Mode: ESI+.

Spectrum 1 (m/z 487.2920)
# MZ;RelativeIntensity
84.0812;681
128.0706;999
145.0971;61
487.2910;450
Low-mass fragments fit 145.0971 C6H13N2O2+, 128.0706 C6H10NO2+, 84.0812 C5H10N+. Formula candidates: C26H39N4O5+, score 0.13. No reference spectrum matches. Observed at 309 s.

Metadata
Organism or sample type: Dioon edule
Mass spectrometer: Orbitrap Fusion
Study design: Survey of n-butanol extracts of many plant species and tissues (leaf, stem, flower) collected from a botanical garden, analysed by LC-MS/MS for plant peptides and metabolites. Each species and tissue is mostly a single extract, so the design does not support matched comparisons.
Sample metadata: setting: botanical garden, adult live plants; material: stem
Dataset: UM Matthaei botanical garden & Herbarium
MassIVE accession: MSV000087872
